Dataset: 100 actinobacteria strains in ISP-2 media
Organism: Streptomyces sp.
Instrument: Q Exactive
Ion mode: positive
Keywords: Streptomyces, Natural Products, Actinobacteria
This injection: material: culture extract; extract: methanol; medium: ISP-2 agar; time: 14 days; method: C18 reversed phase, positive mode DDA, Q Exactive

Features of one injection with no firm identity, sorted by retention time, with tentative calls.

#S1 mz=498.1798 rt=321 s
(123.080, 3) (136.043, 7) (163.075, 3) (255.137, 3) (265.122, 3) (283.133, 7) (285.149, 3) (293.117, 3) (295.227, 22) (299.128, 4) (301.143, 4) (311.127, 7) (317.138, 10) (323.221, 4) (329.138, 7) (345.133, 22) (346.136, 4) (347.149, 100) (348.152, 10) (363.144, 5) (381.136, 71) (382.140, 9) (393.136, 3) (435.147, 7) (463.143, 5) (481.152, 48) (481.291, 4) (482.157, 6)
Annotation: Losses from the precursor: NH3 to 481.152. Formula candidates: C23H32NO9S+, score 0.37. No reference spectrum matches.

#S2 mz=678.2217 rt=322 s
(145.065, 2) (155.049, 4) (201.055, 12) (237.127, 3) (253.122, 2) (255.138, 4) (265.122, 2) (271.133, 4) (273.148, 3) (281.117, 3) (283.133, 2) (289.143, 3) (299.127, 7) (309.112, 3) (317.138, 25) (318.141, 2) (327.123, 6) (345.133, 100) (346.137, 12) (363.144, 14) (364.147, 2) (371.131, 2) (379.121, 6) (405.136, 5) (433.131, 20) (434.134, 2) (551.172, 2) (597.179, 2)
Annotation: Formula candidates: C26H41NNaO18+, score 0.57; C32H40NO13S+, score 0.26. Top candidate: [M+Na]+ of C26H41NO18. Under C26H41NNaO18+: fragment formulas: 433.131 C16H26NaO12+, 405.136 C15H26NaO11+, 379.121 C13H24NaO11+, 327.123 C19H19O5+, 299.127 C18H19O4+, 271.133 C17H19O3+, 201.055 C12H9O3+, 155.049 C11H7O+. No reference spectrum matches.

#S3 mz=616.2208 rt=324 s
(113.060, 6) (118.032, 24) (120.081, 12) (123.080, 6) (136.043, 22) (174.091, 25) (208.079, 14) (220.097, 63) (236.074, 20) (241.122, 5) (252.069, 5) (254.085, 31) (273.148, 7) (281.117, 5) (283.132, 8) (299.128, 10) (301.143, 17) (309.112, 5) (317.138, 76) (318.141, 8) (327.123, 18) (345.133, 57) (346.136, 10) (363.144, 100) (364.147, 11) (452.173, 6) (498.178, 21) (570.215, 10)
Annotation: By mass alone: 120.081 C8H10N+. Formula candidates: C31H38NO10S+, score 0.30. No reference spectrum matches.

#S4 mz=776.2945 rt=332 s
(167.070, 3) (219.138, 5) [C14H19O2+] (241.122, 5) [C16H17O2+] (255.138, 3) (265.122, 5) [C18H17O2+] (271.133, 5) [C17H19O3+] (281.116, 4) (283.133, 8) [C18H19O3+] (299.128, 14) [C18H19O4+] (301.143, 3) (309.112, 5) [C19H17O4+] (317.138, 20) (327.123, 16) [C19H19O5+] (333.115, 7) [C18H21O4S+] (345.133, 100) (346.136, 11) (361.110, 8) [C19H21O5S+] (363.144, 17) (379.121, 65) [C19H23O6S+] (380.125, 7) (397.132, 29) [C19H25O7S+] (398.135, 3) (479.258, 21) [C33H35O3+] (661.245, 3) (705.236, 3) (723.248, 12) [C38H43O12S+ loss of 2 H2O + NH3] (741.258, 25) [C38H45O13S+ loss of H2O + NH3] (742.261, 9)
Annotation: C38H50NO14S+; most likely C38H46O14S as [M+NH4]+. No structure assigned. (p = 0.79)

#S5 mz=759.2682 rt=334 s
(187.075, 4) [C12H11O2+] (223.111, 4) [C16H15O+] (237.127, 5) [C17H17O+] (239.106, 5) [C16H15O2+] (241.122, 8) [C16H17O2+] (253.122, 5) [C17H17O2+] (255.138, 6) [C17H19O2+] (257.117, 4) [C16H17O3+] (265.122, 5) [C18H17O2+] (271.133, 4) [C17H19O3+] (281.117, 10) [C18H17O3+] (283.132, 10) [C18H19O3+] (299.128, 22) [C18H19O4+] (309.112, 9) [C19H17O4+] (317.138, 28) (327.123, 19) [C19H19O5+] (333.116, 12) [C18H21O4S+] (343.099, 4) [C19H19O4S+] (345.133, 100) (346.137, 15) (351.126, 6) [C18H23O5S+] (361.111, 10) [C19H21O5S+] (363.144, 14) (379.121, 69) [C19H23O6S+] (380.125, 9) (397.132, 28) [C19H25O7S+] (723.248, 4) [C38H43O12S+ loss of 2 H2O] (741.256, 5) [C38H45O13S+ loss of H2O]
Annotation: C38H47O14S+; most likely C38H46O14S as [M+H]+. No structure assigned. (p = 0.81)

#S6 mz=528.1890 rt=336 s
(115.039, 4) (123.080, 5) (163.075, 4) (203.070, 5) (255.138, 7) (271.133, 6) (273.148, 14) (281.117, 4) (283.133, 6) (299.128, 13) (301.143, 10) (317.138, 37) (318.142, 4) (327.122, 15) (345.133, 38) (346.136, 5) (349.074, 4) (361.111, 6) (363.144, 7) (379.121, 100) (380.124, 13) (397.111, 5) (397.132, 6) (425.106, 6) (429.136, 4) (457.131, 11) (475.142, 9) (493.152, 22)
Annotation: Losses from the precursor: H2O + NH3 to 493.152. Formula candidates: C24H34NO10S+, score 0.54. Under C24H34NO10S+: peaks explained: 493.152 C24H29O9S+, 475.142 C24H27O8S+, 457.131 C24H25O7S+, 429.136 C23H25O6S+, 425.106 C23H21O6S+, 397.132 C19H25O7S+, 397.111 C22H21O5S+, 379.121 C19H23O6S+, 361.111 C19H21O5S+, 327.122 C19H19O5+, 301.143 C18H21O4+, 299.128 C18H19O4+, 283.133 C18H19O3+, 281.117 C18H17O3+, 273.148 C17H21O3+, 271.133 C17H19O3+, 255.138 C17H19O2+, 203.070 C12H11O3+, 123.080 C8H11O+. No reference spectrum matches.

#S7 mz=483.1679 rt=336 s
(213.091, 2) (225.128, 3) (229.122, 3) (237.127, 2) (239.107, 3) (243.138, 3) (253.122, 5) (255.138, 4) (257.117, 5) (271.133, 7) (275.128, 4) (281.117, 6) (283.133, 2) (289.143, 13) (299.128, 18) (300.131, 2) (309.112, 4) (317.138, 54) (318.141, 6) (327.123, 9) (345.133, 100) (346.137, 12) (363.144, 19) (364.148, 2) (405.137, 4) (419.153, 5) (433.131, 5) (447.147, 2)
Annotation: Formula candidates: C25H28N2O6P+, score 0.21. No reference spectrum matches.

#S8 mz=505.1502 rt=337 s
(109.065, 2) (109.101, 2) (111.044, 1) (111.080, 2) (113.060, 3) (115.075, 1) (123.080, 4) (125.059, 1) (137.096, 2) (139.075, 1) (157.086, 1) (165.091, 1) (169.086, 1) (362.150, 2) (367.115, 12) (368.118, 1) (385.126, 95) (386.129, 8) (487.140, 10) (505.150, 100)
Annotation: Losses from the precursor: H2O to 487.140. No confident formula. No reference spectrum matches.

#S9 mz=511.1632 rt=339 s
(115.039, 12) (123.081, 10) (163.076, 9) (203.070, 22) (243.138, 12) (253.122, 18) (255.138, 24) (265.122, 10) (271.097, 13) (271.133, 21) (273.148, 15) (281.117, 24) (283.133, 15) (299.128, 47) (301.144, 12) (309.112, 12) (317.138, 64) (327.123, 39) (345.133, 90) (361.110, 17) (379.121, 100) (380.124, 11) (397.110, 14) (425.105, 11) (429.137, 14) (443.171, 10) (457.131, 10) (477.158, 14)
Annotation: Losses from the precursor: 3 H2O to 457.131, C5H8O4 to 379.121. By mass alone: 123.081 C8H11O+, 115.039 C5H7O3+. Formula candidates: C24H31O10S+, score 0.11. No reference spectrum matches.

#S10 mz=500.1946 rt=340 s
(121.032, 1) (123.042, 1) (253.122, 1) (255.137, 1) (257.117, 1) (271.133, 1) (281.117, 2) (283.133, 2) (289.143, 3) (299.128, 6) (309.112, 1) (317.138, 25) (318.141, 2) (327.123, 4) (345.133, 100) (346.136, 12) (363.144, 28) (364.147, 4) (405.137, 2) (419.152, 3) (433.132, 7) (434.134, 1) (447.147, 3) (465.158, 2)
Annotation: Formula candidates: C25H31N3O6P+, score 0.10. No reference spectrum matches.

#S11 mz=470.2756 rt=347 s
(102.055, 7) [C4H8NO2+] (109.101, 1) (113.060, 2) (115.039, 2) (123.042, 1) (123.080, 1) (127.039, 8) [C6H7O3+] (130.050, 5) [C5H8NO3+] (148.060, 19) [C5H10NO4+] (169.086, 2) (183.102, 3) (197.117, 3) (209.078, 2) (211.133, 4) [C12H19O3+] (225.148, 4) [C13H21O3+] (239.164, 3) (295.227, 33) [C18H31O3+ loss of C6H9NO5] (296.230, 4) (305.211, 2) (323.222, 100) [C19H31O4+ loss of C5H9NO4] (324.225, 11) (341.232, 9) [C19H33O5+ loss of C5H7NO3] (347.149, 10) (348.152, 1) (424.269, 3) (435.147, 6) (453.159, 2) (470.276, 1) [C24H40NO8+ precursor]
Annotation: Best ion formula, uncertain: C24H40NO8+. (p = 0.80)

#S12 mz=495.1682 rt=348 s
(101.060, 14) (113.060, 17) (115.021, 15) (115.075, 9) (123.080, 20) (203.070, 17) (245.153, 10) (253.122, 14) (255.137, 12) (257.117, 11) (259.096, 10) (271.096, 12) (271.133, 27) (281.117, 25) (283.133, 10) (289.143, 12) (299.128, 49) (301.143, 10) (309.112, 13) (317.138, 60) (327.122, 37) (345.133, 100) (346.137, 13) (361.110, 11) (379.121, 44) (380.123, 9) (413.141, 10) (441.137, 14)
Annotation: Reads as metal adduct ion. (p = 0.53)

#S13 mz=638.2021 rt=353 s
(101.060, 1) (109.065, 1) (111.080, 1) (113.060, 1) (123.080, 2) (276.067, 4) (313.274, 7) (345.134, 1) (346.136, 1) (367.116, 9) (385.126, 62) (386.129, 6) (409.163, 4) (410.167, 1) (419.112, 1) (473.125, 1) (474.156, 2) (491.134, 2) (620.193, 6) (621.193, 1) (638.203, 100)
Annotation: Losses from the precursor: H2O to 620.193. Formula candidates: C29H37NO13P+, score 0.86. Top candidate: [M+H]+ of C29H36NO13P. Under C29H37NO13P+: assigned ions: 620.193 C29H35NO12P+, 385.126 C14H26O10P+, 276.067 C17H10NO3+. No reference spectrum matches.

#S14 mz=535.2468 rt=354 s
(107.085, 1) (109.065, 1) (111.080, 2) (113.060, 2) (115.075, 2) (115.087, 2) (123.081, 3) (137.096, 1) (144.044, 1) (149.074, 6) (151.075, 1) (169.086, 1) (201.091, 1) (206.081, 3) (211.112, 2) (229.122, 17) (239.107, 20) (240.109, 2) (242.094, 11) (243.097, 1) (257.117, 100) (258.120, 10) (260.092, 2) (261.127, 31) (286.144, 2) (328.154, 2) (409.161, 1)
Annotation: Formula candidates: C27H39N2O7S+, score 0.17. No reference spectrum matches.

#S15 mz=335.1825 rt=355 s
(101.060, 4) [C5H9O2+] (109.028, 1) (109.065, 2) [C7H9O+] (109.101, 1) [C8H13+] (111.044, 1) [C6H7O2+] (111.080, 2) [C7H11O+] (113.060, 3) [C6H9O2+] (115.039, 2) [C5H7O3+] (115.075, 4) [C6H11O2+] (121.101, 1) (123.081, 3) [C8H11O+] (125.060, 2) [C7H9O2+] (127.039, 14) [C6H7O3+] (135.081, 1) (137.096, 1) (141.055, 2) [C7H9O3+ loss of C10H19NaO2] (155.070, 1) (169.086, 4) [C9H13O3+ loss of C8H15NaO2] (181.086, 1) (183.102, 3) [C10H15O3+ loss of C7H13NaO2] (197.117, 4) [C11H17O3+ loss of C6H11NaO2] (211.133, 3) [C12H19O3+ loss of C5H9NaO2] (267.196, 30) [C16H27O3+ loss of CHNaO2] (277.178, 3) [C15H26NaO3+ loss of C2H2O2] (295.115, 4) (295.190, 35) [C17H27O4+ loss of HNaO] (313.201, 4) (335.183, 100) [C17H28NaO5+ precursor]
Annotation: Best ion formula, uncertain: C17H28NaO5+. Another ion of the same compound would help confirm this. (p = 0.87)

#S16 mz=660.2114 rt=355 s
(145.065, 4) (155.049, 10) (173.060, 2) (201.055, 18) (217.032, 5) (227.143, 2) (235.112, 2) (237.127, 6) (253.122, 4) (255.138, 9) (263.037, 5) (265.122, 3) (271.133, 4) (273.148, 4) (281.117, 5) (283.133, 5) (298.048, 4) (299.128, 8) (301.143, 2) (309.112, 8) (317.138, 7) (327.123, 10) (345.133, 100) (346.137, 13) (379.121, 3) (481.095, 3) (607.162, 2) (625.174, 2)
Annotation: Formula candidates: C32H38NO12S+, score 0.52; C28H38NO17+, score 0.17. Under C32H38NO12S+: fragment formulas: 327.123 C19H19O5+, 309.112 C19H17O4+, 299.128 C18H19O4+, 283.133 C18H19O3+, 281.117 C18H17O3+, 263.037 C13H11O4S+, 255.138 C17H19O2+, 237.127 C17H17O+, 217.032 C12H9O2S+, 201.055 C12H9O3+, 155.049 C11H7O+. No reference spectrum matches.

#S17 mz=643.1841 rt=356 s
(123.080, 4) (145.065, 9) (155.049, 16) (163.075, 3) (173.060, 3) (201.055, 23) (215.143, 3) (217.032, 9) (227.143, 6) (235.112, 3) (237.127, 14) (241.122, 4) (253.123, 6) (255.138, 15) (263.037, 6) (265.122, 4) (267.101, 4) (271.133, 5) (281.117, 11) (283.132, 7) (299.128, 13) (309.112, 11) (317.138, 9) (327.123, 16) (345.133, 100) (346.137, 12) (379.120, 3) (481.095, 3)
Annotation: Formula candidates: C32H35O12S+, score 0.45; C26H36NaO17+, score 0.33. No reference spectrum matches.

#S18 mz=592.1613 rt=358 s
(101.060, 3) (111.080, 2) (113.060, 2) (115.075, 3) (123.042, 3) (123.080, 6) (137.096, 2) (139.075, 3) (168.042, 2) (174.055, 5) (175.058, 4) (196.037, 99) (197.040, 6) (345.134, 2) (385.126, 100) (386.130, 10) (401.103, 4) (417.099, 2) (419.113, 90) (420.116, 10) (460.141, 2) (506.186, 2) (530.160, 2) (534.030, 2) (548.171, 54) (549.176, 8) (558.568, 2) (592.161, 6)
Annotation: Losses from the precursor: CO2 to 548.171. Formula candidates: C22H30N3O16+, score 0.33. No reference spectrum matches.

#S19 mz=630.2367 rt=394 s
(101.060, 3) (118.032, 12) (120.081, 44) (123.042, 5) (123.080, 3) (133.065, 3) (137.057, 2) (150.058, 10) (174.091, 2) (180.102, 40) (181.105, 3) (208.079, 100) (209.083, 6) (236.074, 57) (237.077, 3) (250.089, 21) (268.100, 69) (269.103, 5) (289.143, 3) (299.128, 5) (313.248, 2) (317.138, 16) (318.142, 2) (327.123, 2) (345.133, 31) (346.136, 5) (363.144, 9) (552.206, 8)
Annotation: Formula candidates: C32H40NO10S+, score 0.56. Under C32H40NO10S+: main product ions: 552.206 C30H34NO7S+, 299.128 C18H19O4+, 268.100 C13H18NO3S+, 250.089 C13H16NO2S+, 236.074 C12H14NO2S+, 208.079 C11H14NOS+, 180.102 C10H14NO2+, 150.058 C5H12NO2S+, 120.081 C8H10N+, 118.032 C4H8NOS+. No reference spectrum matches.
